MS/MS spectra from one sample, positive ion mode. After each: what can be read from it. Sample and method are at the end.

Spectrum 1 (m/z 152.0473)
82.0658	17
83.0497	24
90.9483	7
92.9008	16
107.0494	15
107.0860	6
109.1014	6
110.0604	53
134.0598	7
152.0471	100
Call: Fragments with one fitting formula: 107.0494 C7H7O+, 83.0497 C5H7O+. RT 394 s.

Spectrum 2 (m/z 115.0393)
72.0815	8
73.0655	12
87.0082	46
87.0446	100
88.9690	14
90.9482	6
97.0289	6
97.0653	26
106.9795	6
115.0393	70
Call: C5H7O3+; most likely C5H6O3 as [M+H]+. No structure assigned. This scan alone may not settle the call. RT 408 s.
Annotated peaks: m/z 115.0393 precursor; m/z 97.0289 C5H5O2+; m/z 87.0446 C4H7O2+; m/z 87.0082 C3H3O3+
Structure candidates for C5H6O3 [M+H]+, most likely first: 2,3-dihydro-1,4-dioxepin-5-one, O=C1C=COCCO1, p=0.09; 2H-pyran-4,5-diol, OC1=CCOC=C1O, p=0.03; other, p=0.88

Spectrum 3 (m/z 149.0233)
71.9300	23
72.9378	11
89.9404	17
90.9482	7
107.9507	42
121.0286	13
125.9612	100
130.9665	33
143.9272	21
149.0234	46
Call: Reads as inorganic or metal-containing ion. RT 388 s.

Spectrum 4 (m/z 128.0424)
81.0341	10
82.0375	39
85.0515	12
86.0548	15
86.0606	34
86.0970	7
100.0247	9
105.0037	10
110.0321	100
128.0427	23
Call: Ion formula probably C6H7O3+. The selected precursor is its M+1 isotope peak. RT 402 s.

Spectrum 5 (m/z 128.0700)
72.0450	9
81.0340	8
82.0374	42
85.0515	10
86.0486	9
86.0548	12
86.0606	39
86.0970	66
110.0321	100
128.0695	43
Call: Precursor loses C2H2O to 86.0606. Fragments with one fitting formula: 86.0606 C4H8NO+, 81.0340 C5H5O+, 72.0450 C3H6NO+. RT 388 s.

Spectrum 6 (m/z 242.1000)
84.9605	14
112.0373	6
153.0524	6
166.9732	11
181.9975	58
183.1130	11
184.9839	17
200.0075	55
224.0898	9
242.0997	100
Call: Ion formula C9H17NNaO5+; adduct and structure open. This scan alone may not settle the call. Much of the strong signal is not assigned to this ion. RT 391 s.

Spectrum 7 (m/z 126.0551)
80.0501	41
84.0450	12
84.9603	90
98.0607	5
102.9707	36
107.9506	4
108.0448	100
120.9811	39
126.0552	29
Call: C6H8NO2+; most likely C6H7NO2 as [M+H]+. No structure assigned. RT 397 s.

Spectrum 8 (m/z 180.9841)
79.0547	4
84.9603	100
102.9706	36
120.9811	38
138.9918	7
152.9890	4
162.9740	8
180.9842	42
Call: Probably not a sample metabolite as such: calcium adduct ion, CaC3H9O4S+. RT 392 s.

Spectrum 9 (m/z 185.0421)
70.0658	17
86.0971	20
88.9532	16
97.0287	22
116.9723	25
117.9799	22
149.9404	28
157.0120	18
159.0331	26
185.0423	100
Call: Reads as inorganic or metal-containing ion. This scan alone may not settle the call. RT 393 s.

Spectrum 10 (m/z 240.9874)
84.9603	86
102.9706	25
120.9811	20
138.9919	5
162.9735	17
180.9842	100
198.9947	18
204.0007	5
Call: Reads as inorganic or metal-containing ion. RT 415 s.

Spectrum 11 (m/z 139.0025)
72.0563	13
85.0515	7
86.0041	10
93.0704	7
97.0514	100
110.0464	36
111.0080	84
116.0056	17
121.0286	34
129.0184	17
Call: Ion formula C6H3O4+; adduct and structure open. RT 413 s.

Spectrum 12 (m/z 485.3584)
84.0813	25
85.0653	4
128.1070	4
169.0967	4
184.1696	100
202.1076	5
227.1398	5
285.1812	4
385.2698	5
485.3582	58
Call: Ion formula probably C26H49N2O6+. RT 414 s.
Annotated peaks: m/z 485.3582 precursor; m/z 385.2698 C20H37N2O5+; m/z 227.1398 C11H19N2O3+; m/z 202.1076 C9H16NO4+; m/z 184.1696 C11H22NO+; m/z 169.0967 C8H13N2O2+; m/z 84.0813 C5H10N+
Structure candidates for C26H48N2O6 [M+H]+, most likely first: CC1(C)CC(O)CC(C)(C)N1CCOC(=O)CCC(=O)OCCN1C(C)(C)CC(O)CC1(C)C (in silico), p=0.16; other, p=0.84

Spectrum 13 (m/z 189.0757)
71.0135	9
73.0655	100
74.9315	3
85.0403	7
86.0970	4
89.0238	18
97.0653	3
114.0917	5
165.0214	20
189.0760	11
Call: Ion formula probably C8H13O5+. The call may need more than this one scan. RT 399 s.
Annotated peaks: m/z 189.0760 precursor; m/z 89.0238 C3H5O3+; m/z 73.0655 C4H9O+; m/z 71.0135 C3H3O2+

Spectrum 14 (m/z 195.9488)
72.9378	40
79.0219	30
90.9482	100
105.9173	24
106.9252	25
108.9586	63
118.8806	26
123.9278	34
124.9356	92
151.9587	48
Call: Reads as inorganic or metal-containing ion. RT 401 s.

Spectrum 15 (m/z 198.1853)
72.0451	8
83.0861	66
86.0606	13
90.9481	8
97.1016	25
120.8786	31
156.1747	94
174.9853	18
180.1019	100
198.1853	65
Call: C12H24NO+; most likely C12H23NO as [M+H]+. No structure assigned. RT 409 s.
Annotated peaks: m/z 198.1853 precursor; m/z 156.1747 C10H22N+; m/z 97.1016 C7H13+; m/z 86.0606 C4H8NO+; m/z 83.0861 C6H11+; m/z 72.0451 C3H6NO+
Structure candidates for C12H23NO [M+H]+, most likely first: N-[(E)-dec-2-enyl]acetamide, CCCCCCCC=CCNC(C)=O, p=0.30; other, p=0.70

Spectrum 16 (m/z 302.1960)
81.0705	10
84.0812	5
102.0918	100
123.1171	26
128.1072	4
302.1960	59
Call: Tentatively CC1(C)CC(OC(=O)CCC(=O)O)CC(C)(C)N1CCO (C15H27NO5, [M+H]+). RT 393 s.
Annotated peaks: m/z 302.1960 precursor; m/z 123.1171 C9H15+; m/z 102.0918 C5H12NO+; m/z 84.0812 C5H10N+; m/z 81.0705 C6H9+
Structure candidates for C15H27NO5 [M+H]+, most likely first: CC1(C)CC(OC(=O)CCC(=O)O)CC(C)(C)N1CCO, p=0.65; CC1(C)CC(O)CC(C)(C)N1CCOC(=O)CCC(=O)O, p=0.05; CCON1C(C)(C)CC(OC(=O)CCC(=O)O)CC1(C)C, p=0.04; CC(O)N1C(C)(C)CC(OC(=O)CCC(=O)O)CC1(C)C, p=0.03; other, p=0.23

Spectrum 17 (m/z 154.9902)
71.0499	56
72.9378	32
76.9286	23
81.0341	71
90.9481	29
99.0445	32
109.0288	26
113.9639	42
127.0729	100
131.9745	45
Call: Reads as inorganic or metal-containing ion. This scan alone may not settle the call. RT 400 s.

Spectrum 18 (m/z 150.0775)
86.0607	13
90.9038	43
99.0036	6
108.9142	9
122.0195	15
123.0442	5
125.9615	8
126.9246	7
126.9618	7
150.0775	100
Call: Ion formula probably C6H8N5+. RT 413 s.

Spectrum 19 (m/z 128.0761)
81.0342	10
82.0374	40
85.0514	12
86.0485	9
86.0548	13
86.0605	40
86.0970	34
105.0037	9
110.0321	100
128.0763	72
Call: Unassigned. RT 392 s.

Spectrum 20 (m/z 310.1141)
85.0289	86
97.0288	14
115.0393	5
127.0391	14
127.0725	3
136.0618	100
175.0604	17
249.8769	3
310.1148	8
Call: [M+H]+ of C12H15N5O5; a weak lead is CC(=O)OC1C(CO)OC(n2cnc3c(N)ncnc32)C1O or something close to it. Class: Purine nucleosides. RT 414 s.
Annotated peaks: m/z 310.1148 precursor; m/z 175.0604 C7H11O5+; m/z 136.0618 C5H6N5+; m/z 127.0391 C6H7O3+; m/z 115.0393 C5H7O3+; m/z 97.0288 C5H5O2+; m/z 85.0289 C4H5O2+
Structure candidates for C12H15N5O5 [M+H]+, most likely first: CC(=O)OC1C(O)C(CO)OC1n1cnc2c(N)ncnc21, p=0.24; CC(=O)OC1C(CO)OC(n2cnc3c(N)ncnc32)C1O, p=0.16; other, p=0.60

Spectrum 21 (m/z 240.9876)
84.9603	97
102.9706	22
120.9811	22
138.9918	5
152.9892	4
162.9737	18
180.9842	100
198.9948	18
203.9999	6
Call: Reads as inorganic or metal-containing ion. RT 391 s.

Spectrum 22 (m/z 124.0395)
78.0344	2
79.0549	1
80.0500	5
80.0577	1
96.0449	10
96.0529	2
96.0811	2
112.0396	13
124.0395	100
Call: C6H6NO2+; most likely C6H5NO2 as [M+H]+. No structure assigned. RT 388 s.
Annotated peaks: m/z 124.0395 precursor; m/z 96.0449 C5H6NO+; m/z 80.0500 C5H6N+; m/z 78.0344 C5H4N+

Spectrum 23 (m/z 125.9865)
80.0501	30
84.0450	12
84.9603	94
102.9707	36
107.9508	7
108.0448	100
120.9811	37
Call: Probably not a sample metabolite as such: calcium adduct ion, CaC3H4NO2+. RT 409 s.

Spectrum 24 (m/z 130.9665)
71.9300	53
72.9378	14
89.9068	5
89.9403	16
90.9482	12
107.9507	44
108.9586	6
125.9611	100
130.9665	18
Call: Reads as inorganic or metal-containing ion. RT 411 s.

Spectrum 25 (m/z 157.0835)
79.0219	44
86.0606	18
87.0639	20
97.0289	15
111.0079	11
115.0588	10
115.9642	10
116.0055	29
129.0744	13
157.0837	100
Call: Fragments with one fitting formula: 97.0289 C5H5O2+, 86.0606 C4H8NO+. RT 399 s.

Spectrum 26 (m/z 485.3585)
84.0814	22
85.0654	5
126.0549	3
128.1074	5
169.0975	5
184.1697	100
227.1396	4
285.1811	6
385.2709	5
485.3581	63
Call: Ion formula probably C26H49N2O6+. RT 390 s.
Annotated peaks: m/z 485.3581 precursor; m/z 385.2709 C20H37N2O5+; m/z 285.1811 C14H25N2O4+; m/z 227.1396 C11H19N2O3+; m/z 184.1697 C11H22NO+; m/z 169.0975 C8H13N2O2+; m/z 128.1074 C7H14NO+; m/z 85.0654 C5H9O+; m/z 84.0814 C5H10N+
Structure candidates for C26H48N2O6 [M+H]+, most likely first: CC1(C)CC(O)CC(C)(C)N1CCOC(=O)CCC(=O)OCCN1C(C)(C)CC(O)CC1(C)C (in silico), p=0.16; other, p=0.84

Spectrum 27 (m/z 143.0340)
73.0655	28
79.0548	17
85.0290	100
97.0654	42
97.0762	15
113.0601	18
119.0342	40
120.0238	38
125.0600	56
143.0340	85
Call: Ion formula probably C6H7O4+. RT 410 s.

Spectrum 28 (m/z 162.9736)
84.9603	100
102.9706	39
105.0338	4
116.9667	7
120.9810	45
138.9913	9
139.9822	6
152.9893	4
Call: Probably not a sample metabolite as such: calcium adduct ion, CaC3H7O3S+. RT 398 s.

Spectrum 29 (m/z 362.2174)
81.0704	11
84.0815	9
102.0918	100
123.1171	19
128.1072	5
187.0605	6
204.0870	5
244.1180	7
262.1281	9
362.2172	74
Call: Formula candidates: C17H32NO7+ (score 0.88, explains 78%). If C17H32NO7+: fragments: 244.1180 C11H18NO5+, 204.0870 C8H14NO5+, 187.0605 C8H11O5+, 123.1171 C9H15+, 81.0704 C6H9+. RT 404 s.

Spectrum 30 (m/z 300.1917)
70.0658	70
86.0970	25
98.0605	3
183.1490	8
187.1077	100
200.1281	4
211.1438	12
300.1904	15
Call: C14H26N3O4+; most likely C14H25N3O4 as [M+H]+. No structure assigned. Class: Carboxylic acids and derivatives. RT 393 s.
Annotated peaks: m/z 300.1904 precursor; m/z 211.1438 C11H19N2O2+; m/z 187.1077 C8H15N2O3+; m/z 183.1490 C10H19N2O+; m/z 86.0970 C5H12N+; m/z 70.0658 C4H8N+
Structure candidates for C14H25N3O4 [M+H]+, most likely first: Ile-Pro-Ala, CCC(C)C(N)C(=O)N1CCCC1C(=O)NC(C)C(=O)O, p=0.16; Leu-Pro-Ala, CC(C)CC(N)C(=O)N1CCCC1C(=O)NC(C)C(=O)O, p=0.11; other, p=0.73

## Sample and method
Listed for the study as a whole: Fungi, Bacteria, Eukaryota
Preparation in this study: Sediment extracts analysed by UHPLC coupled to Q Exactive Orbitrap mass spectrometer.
Sample metadata: method: UHPLC Q Exactive Orbitrap; material: ocean sediment
Data set: Ocean Sediments
